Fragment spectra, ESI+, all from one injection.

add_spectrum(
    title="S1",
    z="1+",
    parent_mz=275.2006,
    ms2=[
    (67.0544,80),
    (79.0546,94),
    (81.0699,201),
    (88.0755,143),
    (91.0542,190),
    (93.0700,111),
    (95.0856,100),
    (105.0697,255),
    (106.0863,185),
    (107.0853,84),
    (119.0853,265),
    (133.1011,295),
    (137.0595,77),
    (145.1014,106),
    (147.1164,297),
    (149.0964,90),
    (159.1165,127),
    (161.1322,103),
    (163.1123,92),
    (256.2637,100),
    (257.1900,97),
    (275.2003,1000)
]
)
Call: Neutral losses: H2O to 257.1900. Fragments with one fitting formula: 161.1322 C12H17+, 159.1165 C12H15+, 149.0964 C10H13O+, 147.1164 C11H15+, 145.1014 C11H13+, 137.0595 C8H9O2+, 133.1011 C10H13+, 119.0853 C9H11+, 107.0853 C8H11+, 105.0697 C8H9+, 95.0856 C7H11+, 93.0700 C7H9+, 91.0542 C7H7+, 81.0699 C6H9+, 79.0546 C6H7+, 67.0544 C5H7+. Formula: undetermined. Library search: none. It comes off at 5.2 min.

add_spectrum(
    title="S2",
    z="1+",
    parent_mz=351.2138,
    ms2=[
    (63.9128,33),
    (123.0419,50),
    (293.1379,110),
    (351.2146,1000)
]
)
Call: Ion formula probably C18H32NaO5+. Another ion of the same compound would help confirm this. It comes off at 5.2 min.

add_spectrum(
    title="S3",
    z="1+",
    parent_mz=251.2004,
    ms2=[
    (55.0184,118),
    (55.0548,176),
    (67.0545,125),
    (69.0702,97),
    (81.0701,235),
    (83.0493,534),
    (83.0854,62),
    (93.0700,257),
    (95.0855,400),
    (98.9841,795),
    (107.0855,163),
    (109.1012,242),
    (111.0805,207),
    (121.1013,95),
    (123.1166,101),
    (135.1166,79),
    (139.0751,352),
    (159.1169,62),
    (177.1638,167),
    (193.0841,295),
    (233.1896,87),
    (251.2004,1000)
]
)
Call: The ion is C16H27O2+. It comes off at 5.2 min.
Peak formulas, by exact mass: 55.0184 C3H3O+ (loss of C13H24O); 55.0548 C4H7+ (loss of C12H20O2); 67.0545 C5H7+ (loss of C11H20O2); 69.0702 C5H9+ (loss of C11H18O2); 81.0701 C6H9+ (loss of C10H18O2); 83.0493 C5H7O+ (loss of C11H20O); 83.0854 C6H11+ (loss of C10H16O2); 93.0700 C7H9+ (loss of C9H18O2); 95.0855 C7H11+ (loss of C9H16O2); 107.0855 C8H11+ (loss of C8H16O2); 109.1012 C8H13+ (loss of C8H14O2); 111.0805 C7H11O+ (loss of C9H16O); 121.1013 C9H13+ (loss of C7H14O2); 123.1166 C9H15+ (loss of C7H12O2); 135.1166 C10H15+ (loss of C6H12O2); 139.0751 C8H11O2+ (loss of C8H16); 177.1638 C13H21+ (loss of C3H6O2); 233.1896 C16H25O+ (loss of H2O); 251.2004 C16H27O2+ precursor

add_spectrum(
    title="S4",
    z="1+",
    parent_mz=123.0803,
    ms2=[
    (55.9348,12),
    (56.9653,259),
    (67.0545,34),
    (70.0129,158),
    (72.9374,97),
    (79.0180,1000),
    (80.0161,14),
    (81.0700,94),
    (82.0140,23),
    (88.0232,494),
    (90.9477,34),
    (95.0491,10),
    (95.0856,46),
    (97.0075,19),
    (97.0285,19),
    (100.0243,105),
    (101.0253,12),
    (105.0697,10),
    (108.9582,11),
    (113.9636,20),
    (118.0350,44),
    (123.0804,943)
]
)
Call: C8H11O+; most likely C8H10O as [M+H]+. No structure assigned. It comes off at 5.2 min.

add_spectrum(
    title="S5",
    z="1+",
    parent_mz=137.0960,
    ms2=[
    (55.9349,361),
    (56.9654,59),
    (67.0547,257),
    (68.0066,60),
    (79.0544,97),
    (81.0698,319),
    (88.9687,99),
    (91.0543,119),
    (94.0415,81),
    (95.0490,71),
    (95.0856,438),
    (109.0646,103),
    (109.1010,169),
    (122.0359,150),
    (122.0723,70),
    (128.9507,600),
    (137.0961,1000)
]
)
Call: The ion is C9H13O+. It comes off at 5.3 min.
Peak formulas, by exact mass: 67.0547 C5H7+ (loss of C4H6O); 79.0544 C6H7+ (loss of C3H6O); 81.0698 C6H9+ (loss of C3H4O); 91.0543 C7H7+ (loss of C2H6O); 94.0415 C6H6O+•; 95.0490 C6H7O+ (loss of C3H6); 95.0856 C7H11+ (loss of C2H2O); 109.0646 C7H9O+ (loss of C2H4); 109.1010 C8H13+ (loss of CO); 122.0723 C8H10O+•; 137.0961 C9H13O+ precursor

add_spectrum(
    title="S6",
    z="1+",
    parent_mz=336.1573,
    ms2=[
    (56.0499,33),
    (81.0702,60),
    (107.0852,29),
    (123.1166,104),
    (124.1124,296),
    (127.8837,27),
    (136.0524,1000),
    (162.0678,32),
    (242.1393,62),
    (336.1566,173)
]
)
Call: Ion formula probably C15H27ClNO5+. It comes off at 5.3 min.
Possible structures for C15H26ClNO5 [M+H]+ (probability): CC1(C)CC(OC(=O)CCC(=O)O)CC(C)(C)N1OCCCl (in silico) (15%); not listed (85%)
Peak formulas, by exact mass: 81.0702 C6H9+; 123.1166 C9H15+; 124.1124 C8H14N+; 136.0524 C5H11ClNO+; 242.1393 C12H20NO4+ (loss of C3H7ClO); 336.1566 C15H27ClNO5+ precursor

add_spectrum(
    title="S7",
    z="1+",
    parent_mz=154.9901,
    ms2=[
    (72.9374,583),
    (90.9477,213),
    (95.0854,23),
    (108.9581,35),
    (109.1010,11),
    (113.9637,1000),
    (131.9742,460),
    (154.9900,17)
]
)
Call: Likely inorganic or metal-containing ion. It comes off at 5.4 min.

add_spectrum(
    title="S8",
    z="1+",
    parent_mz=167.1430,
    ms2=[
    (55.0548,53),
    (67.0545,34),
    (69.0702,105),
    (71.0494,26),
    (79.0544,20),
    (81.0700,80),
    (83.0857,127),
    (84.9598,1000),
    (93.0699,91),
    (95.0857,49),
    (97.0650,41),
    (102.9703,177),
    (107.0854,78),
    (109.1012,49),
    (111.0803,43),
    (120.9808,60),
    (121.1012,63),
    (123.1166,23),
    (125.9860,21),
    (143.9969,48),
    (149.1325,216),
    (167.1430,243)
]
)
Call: The ion is C11H19O+. Some main peaks are unassigned, so the spectrum may be mixed. It comes off at 5.4 min.

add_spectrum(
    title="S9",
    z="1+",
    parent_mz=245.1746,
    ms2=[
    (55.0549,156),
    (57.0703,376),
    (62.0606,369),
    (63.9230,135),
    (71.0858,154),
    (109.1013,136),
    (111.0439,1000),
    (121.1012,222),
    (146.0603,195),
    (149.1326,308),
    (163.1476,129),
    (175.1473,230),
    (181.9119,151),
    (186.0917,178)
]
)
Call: Ion formula probably C13H25O4+. It comes off at 5.4 min.
Peak formulas, by exact mass: 55.0549 C4H7+ (loss of C9H18O4); 57.0703 C4H9+ (loss of C9H16O4); 71.0858 C5H11+ (loss of C8H14O4); 109.1013 C8H13+ (loss of C5H12O4); 111.0439 C6H7O2+ (loss of C7H18O2); 121.1012 C9H13+ (loss of C4H12O4); 149.1326 C11H17+ (loss of C2H8O4); 163.1476 C12H19+ (loss of CH6O4)

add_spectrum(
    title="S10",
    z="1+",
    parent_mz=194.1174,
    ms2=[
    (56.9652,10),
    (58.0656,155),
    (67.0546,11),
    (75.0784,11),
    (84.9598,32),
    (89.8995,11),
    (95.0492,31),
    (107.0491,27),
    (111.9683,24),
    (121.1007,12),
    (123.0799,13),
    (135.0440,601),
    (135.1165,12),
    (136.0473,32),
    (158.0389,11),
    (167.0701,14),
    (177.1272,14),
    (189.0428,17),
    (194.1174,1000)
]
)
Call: [M]+ of C11H16NO2; best candidate, uncertain: (4-carboxyphenyl)methyl-trimethylazanium, C[N+](C)(C)Cc1ccc(C(=O)O)cc1. It comes off at 5.4 min.
Possible structures for C11H16NO2 [M]+ (probability): (4-carboxyphenyl)methyl-trimethylazanium, C[N+](C)(C)Cc1ccc(C(=O)O)cc1 (56%); (3-carboxyphenyl)methyl-trimethylazanium, C[N+](C)(C)Cc1cccc(C(=O)O)c1 (6%); not listed (38%)
Peak formulas, by exact mass: 58.0656 C3H8N+ (loss of C8H8O2); 95.0492 C6H7O+ (loss of C5H9NO); 107.0491 C7H7O+ (loss of C4H9NO); 135.0440 C8H7O2+ (loss of C3H9N); 194.1174 C11H16NO2+ precursor

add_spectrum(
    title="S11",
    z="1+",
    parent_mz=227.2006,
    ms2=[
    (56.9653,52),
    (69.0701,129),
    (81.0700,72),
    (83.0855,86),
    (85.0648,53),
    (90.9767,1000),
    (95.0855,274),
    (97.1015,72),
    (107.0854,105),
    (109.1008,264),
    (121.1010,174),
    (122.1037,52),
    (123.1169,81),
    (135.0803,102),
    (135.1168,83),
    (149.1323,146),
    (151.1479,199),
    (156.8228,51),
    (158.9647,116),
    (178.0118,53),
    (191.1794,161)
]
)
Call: C14H27O2+; most likely C14H26O2 as [M+H]+. No structure assigned. It comes off at 5.5 min.
Peak formulas, by exact mass: 69.0701 C5H9+ (loss of C9H18O2); 81.0700 C6H9+ (loss of C8H18O2); 83.0855 C6H11+ (loss of C8H16O2); 85.0648 C5H9O+ (loss of C9H18O); 95.0855 C7H11+ (loss of C7H16O2); 97.1015 C7H13+ (loss of C7H14O2); 107.0854 C8H11+ (loss of C6H16O2); 109.1008 C8H13+ (loss of C6H14O2); 121.1010 C9H13+ (loss of C5H14O2); 123.1169 C9H15+ (loss of C5H12O2); 149.1323 C11H17+ (loss of C3H10O2); 151.1479 C11H19+ (loss of C3H8O2); 191.1794 C14H23+ (loss of 2 H2O)

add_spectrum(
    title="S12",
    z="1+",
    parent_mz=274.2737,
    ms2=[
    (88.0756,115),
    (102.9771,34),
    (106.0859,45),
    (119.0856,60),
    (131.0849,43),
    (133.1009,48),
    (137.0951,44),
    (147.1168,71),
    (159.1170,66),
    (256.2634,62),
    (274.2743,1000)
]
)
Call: The ion is C16H36NO2+. It comes off at 5.6 min.

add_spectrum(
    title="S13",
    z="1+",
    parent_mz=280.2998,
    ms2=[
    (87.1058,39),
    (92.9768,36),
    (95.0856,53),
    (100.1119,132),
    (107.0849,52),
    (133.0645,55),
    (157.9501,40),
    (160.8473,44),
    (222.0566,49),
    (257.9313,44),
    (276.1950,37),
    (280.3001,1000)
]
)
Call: Ion formula probably C19H38N+. It comes off at 5.7 min.

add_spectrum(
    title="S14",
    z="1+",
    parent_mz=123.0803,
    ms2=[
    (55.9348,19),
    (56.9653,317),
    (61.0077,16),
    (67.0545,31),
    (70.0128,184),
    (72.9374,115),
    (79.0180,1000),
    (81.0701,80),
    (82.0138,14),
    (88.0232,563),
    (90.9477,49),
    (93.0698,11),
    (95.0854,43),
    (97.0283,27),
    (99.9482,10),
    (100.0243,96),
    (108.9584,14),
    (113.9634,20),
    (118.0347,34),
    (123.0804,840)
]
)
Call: C8H11O+; most likely C8H10O as [M+H]+. No structure assigned. It comes off at 5.7 min.

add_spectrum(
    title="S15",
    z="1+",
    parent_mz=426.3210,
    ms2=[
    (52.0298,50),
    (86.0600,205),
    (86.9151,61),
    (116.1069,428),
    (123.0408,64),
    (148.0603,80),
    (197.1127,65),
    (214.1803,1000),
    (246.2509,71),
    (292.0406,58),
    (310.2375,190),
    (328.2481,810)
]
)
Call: Ranked ion formulas (unconfirmed): C24H44NO5+, score 0.84. If C24H44NO5+: fragment formulas: 328.2481 C18H34NO4+, 310.2375 C18H32NO3+, 214.1803 C12H24NO2+. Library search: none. It comes off at 5.8 min.

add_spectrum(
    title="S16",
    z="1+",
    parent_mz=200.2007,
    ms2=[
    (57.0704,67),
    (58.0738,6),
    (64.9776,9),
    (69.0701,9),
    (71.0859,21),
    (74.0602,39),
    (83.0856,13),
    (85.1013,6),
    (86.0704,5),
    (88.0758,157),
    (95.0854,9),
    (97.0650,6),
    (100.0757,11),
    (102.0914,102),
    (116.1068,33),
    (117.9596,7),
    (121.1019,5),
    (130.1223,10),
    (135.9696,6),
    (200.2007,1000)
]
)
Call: Likely Dodecanamide, CCCCCCCCCCCC(N)=O or a close isomer (C12H25NO, [M+H]+). It comes off at 5.9 min.
Possible structures for C12H25NO [M+H]+ (probability): Dodecanamide, CCCCCCCCCCCC(N)=O (76%); not listed (24%)
Peak formulas, by exact mass: 57.0704 C4H9+ (loss of C8H17NO); 69.0701 C5H9+ (loss of C7H17NO); 71.0859 C5H11+ (loss of C7H15NO); 74.0602 C3H8NO+ (loss of C9H18); 83.0856 C6H11+ (loss of C6H15NO); 88.0758 C4H10NO+ (loss of C8H16); 95.0854 C7H11+ (loss of C5H15NO); 100.0757 C5H10NO+ (loss of C7H16); 102.0914 C5H12NO+ (loss of C7H14); 116.1068 C6H14NO+ (loss of C6H12); 130.1223 C7H16NO+ (loss of C5H10); 200.2007 C12H26NO+ precursor

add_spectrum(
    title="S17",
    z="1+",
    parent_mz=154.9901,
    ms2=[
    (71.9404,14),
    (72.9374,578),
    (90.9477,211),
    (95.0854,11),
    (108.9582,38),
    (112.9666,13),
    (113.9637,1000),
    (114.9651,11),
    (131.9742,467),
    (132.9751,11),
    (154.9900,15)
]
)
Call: Likely inorganic or metal-containing ion. It comes off at 5.9 min.

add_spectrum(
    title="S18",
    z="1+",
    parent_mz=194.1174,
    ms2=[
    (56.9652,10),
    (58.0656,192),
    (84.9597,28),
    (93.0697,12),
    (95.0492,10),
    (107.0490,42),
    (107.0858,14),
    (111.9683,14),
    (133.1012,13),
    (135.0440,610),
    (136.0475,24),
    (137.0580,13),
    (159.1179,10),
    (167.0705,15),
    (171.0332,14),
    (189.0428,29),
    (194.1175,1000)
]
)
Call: [M]+ of C11H16NO2; best candidate, uncertain: (4-carboxyphenyl)methyl-trimethylazanium, C[N+](C)(C)Cc1ccc(C(=O)O)cc1. It comes off at 5.9 min.
Possible structures for C11H16NO2 [M]+ (probability): (4-carboxyphenyl)methyl-trimethylazanium, C[N+](C)(C)Cc1ccc(C(=O)O)cc1 (57%); (3-carboxyphenyl)methyl-trimethylazanium, C[N+](C)(C)Cc1cccc(C(=O)O)c1 (6%); not listed (37%)
Peak formulas, by exact mass: 58.0656 C3H8N+ (loss of C8H8O2); 107.0490 C7H7O+ (loss of C4H9NO); 135.0440 C8H7O2+ (loss of C3H9N); 194.1175 C11H16NO2+ precursor

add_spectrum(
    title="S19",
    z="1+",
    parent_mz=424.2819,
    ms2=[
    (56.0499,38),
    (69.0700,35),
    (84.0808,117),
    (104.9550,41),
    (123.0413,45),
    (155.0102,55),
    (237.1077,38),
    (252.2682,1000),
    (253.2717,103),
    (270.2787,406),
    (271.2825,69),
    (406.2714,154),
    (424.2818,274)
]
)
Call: C20H43NO6P+; most likely C20H42NO6P as [M+H]+. No structure assigned. Class: Glycerophospholipids. It comes off at 6.0 min.
Peak formulas, by exact mass: 84.0808 C5H10N+; 155.0102 C3H8O5P+; 252.2682 C17H34N+ (loss of C3H9O6P); 270.2787 C17H36NO+ (loss of C3H7O5P); 406.2714 C20H41NO5P+ (loss of H2O); 424.2818 C20H43NO6P+ precursor

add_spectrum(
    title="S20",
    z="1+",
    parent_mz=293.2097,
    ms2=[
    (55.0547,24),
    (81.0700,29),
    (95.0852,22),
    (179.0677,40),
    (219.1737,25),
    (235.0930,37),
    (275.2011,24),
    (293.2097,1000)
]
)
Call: Ion formula probably C18H29O3+. This scan alone may not settle the call. It comes off at 6.0 min.
Peak formulas, by exact mass: 55.0547 C4H7+; 81.0700 C6H9+; 95.0852 C7H11+ (loss of C11H18O3); 219.1737 C15H23O+ (loss of C3H6O2); 275.2011 C18H27O2+ (loss of H2O); 293.2097 C18H29O3+ precursor

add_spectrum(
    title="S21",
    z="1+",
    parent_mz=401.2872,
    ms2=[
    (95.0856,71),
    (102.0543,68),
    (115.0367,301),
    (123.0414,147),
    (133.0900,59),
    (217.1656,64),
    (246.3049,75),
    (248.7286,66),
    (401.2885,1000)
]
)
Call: C20H42NaO6+; most likely C20H42O6 as [M+Na]+. No structure assigned. This scan alone may not settle the call. It comes off at 6.0 min.
Peak formulas, by exact mass: 95.0856 C7H11+; 115.0367 C3H8NaO3+; 401.2885 C20H42NaO6+ precursor

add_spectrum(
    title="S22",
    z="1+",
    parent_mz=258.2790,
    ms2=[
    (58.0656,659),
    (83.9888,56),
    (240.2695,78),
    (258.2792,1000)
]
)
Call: C16H36NO+; most likely C16H35NO as [M+H]+. No structure assigned. It comes off at 6.1 min.
Peak formulas, by exact mass: 58.0656 C3H8N+; 240.2695 C16H34N+ (loss of H2O); 258.2792 C16H36NO+ precursor

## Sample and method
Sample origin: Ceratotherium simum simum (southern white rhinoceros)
Mass spectrometer: Q Exactive
Study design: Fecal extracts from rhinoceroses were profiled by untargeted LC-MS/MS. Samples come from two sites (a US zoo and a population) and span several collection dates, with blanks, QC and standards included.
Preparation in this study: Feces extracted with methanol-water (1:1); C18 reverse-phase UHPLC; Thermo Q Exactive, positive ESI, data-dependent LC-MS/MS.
Material: feces
Health: healthy
Sex: female
Setting: zoo
Latitude and longitude as deposited: 32.88 N, 117.23 W
Method: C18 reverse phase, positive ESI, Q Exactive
Extract: methanol-water (1:1)
Project: SD Zoo - Rhino fecal samples 2019
